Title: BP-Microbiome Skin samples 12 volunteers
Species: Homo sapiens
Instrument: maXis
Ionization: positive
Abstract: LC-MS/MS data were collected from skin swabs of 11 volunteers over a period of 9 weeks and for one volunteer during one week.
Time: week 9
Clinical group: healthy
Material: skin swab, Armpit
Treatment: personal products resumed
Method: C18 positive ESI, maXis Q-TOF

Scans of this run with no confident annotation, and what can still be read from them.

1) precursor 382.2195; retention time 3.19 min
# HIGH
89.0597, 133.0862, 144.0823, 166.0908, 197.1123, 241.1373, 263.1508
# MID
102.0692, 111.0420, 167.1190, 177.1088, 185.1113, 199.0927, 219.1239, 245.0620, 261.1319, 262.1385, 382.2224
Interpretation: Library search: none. Formula: undetermined. Small ions: 167.1190 C9H15N2O+, 89.0597 C4H9O2+. Often a marker: 89.0597 (polyethylene glycol unit); isomers are possible.

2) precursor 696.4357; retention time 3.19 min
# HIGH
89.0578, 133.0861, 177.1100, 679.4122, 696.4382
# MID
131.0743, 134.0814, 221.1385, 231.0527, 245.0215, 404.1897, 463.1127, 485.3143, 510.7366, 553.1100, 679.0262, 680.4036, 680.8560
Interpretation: Best ion formula, uncertain: C30H66NO16+.

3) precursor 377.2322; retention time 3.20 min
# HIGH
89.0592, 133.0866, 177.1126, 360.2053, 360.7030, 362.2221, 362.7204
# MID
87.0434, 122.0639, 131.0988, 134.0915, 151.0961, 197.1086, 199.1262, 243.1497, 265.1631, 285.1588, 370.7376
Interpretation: Best ion formula, uncertain: C22H33O5+. The call may need more than this one scan. Much of the strong signal is not assigned to this ion.

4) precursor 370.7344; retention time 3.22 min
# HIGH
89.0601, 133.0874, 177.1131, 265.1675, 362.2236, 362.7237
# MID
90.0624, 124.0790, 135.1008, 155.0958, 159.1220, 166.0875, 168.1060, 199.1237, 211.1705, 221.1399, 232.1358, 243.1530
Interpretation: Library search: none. Formula: undetermined. Small ions: 135.1008 C6H15O3+, 89.0601 C4H9O2+. Often a marker: 89.0601 (polyethylene glycol unit); isomers are possible.

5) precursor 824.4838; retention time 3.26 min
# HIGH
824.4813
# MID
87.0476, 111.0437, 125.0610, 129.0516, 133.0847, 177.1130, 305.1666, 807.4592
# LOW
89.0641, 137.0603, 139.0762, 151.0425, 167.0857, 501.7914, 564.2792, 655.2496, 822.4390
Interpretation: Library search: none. Formula: undetermined. Losses from the precursor: NH3 to 807.4592. Small ions: 125.0610 C7H9O2+.

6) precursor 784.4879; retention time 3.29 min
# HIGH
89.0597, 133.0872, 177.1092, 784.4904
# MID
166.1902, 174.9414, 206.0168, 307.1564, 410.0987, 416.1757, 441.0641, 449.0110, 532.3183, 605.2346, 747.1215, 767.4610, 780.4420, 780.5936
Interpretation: Best ion formula, uncertain: C34H74NO18+. A better scan would help confirm this. Much of the strong signal is not assigned to this ion.

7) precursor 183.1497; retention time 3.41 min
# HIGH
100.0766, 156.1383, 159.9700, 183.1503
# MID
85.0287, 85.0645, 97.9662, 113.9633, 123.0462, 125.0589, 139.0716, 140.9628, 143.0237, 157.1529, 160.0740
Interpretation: C10H19N2O+; most likely C10H18N2O as [M+H]+. No structure assigned. A better scan would help confirm this. Estimated probability 0.86.
Assigned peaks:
85.0645 C5H9O+ loss of C5H10N2
100.0766 C5H10NO+ loss of C5H9N
156.1383 C9H18NO+ loss of HCN
183.1503 precursor

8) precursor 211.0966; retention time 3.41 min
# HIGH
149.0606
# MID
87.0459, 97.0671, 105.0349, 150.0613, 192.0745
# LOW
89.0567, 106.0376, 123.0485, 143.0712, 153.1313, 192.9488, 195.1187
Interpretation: Tentatively 2-(2-Hydroxyethoxy)ethyl benzoate, O=C(OCCOCCO)c1ccccc1 (C11H14O4, [M+H]+). Likely class: Benzene and substituted derivatives. A better scan would help confirm this. Estimated probability 0.58.
Assigned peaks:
105.0349 C7H5O+
143.0712 C7H11O3+ loss of C4H4O
149.0606 C9H9O2+ loss of C2H6O2
Possible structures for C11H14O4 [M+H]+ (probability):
2-(2-Hydroxyethoxy)ethyl benzoate, O=C(OCCOCCO)c1ccccc1: 58%
other: 42%
